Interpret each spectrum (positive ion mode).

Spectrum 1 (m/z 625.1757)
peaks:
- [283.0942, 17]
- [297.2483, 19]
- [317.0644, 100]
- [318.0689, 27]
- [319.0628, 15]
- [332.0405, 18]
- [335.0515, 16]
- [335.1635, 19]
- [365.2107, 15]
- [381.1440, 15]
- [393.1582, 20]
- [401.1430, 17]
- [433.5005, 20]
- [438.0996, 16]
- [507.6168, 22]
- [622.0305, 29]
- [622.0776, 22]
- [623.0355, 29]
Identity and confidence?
Composition C28H33O16+; not identified further. RT 3.5 min.

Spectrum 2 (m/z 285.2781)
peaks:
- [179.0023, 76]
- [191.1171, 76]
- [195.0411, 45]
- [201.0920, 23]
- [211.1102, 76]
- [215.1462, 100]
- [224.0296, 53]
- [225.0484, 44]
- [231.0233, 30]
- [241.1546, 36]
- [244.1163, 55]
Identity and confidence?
Tentative composition C18H37O2+. Some main peaks are unassigned, so the spectrum may be mixed. RT 3.5 min.

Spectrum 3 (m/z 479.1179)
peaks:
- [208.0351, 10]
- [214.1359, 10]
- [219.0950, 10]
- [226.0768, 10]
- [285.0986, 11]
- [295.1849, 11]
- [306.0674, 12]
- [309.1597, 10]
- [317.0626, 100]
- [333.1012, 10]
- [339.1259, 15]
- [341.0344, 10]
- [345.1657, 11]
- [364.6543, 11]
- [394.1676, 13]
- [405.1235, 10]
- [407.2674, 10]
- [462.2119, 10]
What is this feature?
Composition C22H23O12+; not identified further. This scan alone may not settle the call. RT 3.6 min.

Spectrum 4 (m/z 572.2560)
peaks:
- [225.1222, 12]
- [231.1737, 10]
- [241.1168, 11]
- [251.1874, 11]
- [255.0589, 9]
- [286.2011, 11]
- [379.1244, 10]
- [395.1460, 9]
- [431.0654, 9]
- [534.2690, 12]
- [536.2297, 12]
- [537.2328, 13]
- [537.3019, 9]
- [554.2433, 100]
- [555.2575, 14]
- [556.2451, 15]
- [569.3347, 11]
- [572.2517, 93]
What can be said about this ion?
No confident formula. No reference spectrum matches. RT 4.5 min.

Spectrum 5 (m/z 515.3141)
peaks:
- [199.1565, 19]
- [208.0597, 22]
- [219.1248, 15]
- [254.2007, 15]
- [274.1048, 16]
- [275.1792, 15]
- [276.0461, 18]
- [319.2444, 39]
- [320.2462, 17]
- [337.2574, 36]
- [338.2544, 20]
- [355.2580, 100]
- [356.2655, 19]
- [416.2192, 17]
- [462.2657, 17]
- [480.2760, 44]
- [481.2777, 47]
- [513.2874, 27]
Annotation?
Tentative composition C26H47N2O6S+. (p = 0.80). RT 4.5 min.
Peak formulas, by exact mass: 208.0597 C10H10NO4+; 219.1248 C13H17NO2+•; 276.0461 C14H12O4S+•; 319.2444 C21H35S+; 337.2574 C17H37O6+; 338.2544 C16H36NO6+; 355.2580 C19H35N2O4+; 462.2657 C26H40NO4S+; 480.2760 C26H42NO5S+

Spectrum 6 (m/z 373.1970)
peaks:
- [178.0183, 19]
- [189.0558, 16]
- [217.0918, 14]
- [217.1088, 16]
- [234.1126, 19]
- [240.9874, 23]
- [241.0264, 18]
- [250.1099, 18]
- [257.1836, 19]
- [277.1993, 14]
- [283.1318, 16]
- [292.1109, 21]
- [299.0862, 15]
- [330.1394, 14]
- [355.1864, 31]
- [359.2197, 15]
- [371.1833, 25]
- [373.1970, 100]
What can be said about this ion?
Tentative composition C20H30NaO5+. This scan alone may not settle the call. Some main peaks are unassigned, so the spectrum may be mixed. RT 4.7 min.

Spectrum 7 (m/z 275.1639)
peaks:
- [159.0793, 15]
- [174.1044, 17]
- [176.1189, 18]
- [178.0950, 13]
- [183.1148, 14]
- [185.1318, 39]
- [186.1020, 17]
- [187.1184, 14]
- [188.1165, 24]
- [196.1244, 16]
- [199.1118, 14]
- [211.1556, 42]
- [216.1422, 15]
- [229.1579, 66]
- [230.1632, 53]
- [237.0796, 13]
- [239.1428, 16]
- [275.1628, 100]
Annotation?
Composition C17H23O3+; not identified further. RT 4.8 min.

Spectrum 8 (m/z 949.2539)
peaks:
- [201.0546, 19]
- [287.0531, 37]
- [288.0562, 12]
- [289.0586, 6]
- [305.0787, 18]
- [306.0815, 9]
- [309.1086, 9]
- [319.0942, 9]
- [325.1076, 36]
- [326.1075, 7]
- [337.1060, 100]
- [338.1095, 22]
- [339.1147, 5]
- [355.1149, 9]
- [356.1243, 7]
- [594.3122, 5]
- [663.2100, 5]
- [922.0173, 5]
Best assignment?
Tentative composition C50H45O19+. (p = 0.54). RT 5.3 min.
Peak formulas, by exact mass: 201.0546 C12H9O3+; 325.1076 C19H17O5+; 337.1060 C20H17O5+

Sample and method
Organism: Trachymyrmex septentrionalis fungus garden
Instrument: maXis
Sample metadata: method: C18 reversed phase, ESI, maXis Q-TOF; extract: dichloromethane/methanol; material: fungus garden
Dataset: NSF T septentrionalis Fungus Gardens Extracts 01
